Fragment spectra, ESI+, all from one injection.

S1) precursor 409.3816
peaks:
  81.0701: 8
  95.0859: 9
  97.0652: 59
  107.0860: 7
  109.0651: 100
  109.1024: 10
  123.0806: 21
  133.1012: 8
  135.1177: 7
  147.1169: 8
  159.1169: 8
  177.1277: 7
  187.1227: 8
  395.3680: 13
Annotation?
Low-mass fragments fit 159.1169 C12H15+, 147.1169 C11H15+, 133.1012 C10H13+, 123.0806 C8H11O+, 109.0651 C7H9O+, 107.0860 C8H11+, 97.0652 C6H9O+, 95.0859 C7H11+, 81.0701 C6H9+. Retention time: 9.6 min.

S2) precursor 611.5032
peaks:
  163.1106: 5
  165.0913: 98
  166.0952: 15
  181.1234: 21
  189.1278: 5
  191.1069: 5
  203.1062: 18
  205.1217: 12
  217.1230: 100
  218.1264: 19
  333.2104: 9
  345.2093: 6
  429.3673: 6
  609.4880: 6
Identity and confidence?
Tentative composition C40H67O4+. Retention time: 9.9 min.
Peak assignments: m/z 165.0913 C10H13O2+; m/z 181.1234 C11H17O2+; m/z 189.1278 C13H17O+; m/z 191.1069 C12H15O2+; m/z 203.1062 C13H15O2+; m/z 205.1217 C13H17O2+; m/z 217.1230 C14H17O2+

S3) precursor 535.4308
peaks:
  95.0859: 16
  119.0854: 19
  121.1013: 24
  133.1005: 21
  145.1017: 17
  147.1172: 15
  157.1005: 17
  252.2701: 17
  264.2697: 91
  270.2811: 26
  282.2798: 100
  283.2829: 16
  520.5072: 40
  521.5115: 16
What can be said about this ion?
Low-mass fragments fit 147.1172 C11H15+, 145.1017 C11H13+, 121.1013 C9H13+, 119.0854 C9H11+, 95.0859 C7H11+. Retention time: 9.6 min.

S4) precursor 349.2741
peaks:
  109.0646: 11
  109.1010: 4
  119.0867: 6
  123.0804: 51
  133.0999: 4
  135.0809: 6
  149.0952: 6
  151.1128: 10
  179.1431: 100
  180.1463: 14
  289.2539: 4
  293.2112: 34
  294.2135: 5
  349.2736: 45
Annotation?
Likely formula C22H36O3 ([M+H]+, ion C22H37O3+). Retention time: 9.8 min.
Possible structures for C22H36O3 [M+H]+ (probability): CCCC=Cc1oc(CCCCCCCCCCC(=O)O)c(C)c1C 0.23; something else 0.77
Peak assignments: m/z 109.0646 C7H9O+; m/z 109.1010 C8H13+; m/z 123.0804 C8H11O+; m/z 135.0809 C9H11O+; m/z 151.1128 C10H15O+; m/z 179.1431 C12H19O+; m/z 293.2112 C18H29O3+ (loss of C4H8); m/z 349.2736 precursor

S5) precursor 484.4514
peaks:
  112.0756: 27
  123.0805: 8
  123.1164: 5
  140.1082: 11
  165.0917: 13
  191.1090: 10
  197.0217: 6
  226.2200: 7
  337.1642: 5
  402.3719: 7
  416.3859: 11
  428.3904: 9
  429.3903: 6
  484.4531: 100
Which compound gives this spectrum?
Low-mass fragments fit 165.0917 C10H13O2+, 123.0805 C8H11O+, 112.0756 C6H10NO+. Retention time: 9.9 min.

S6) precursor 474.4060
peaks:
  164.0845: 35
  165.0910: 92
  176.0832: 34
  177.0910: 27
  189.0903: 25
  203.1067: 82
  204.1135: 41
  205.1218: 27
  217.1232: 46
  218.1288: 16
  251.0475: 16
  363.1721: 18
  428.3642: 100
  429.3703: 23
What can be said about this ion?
Neutral losses: C2H6O to 428.3642. Ranked ion formulas (unconfirmed): C29H52N3O2+ (73% of fragment height). Retention time: 9.9 min.

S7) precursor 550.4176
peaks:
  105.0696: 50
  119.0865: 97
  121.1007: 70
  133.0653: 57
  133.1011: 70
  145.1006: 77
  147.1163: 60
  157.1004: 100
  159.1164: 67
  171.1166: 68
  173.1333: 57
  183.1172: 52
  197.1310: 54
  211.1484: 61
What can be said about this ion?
Low-mass fragments fit 171.1166 C13H15+, 133.1011 C10H13+, 105.0696 C8H9+. Retention time: 9.8 min.
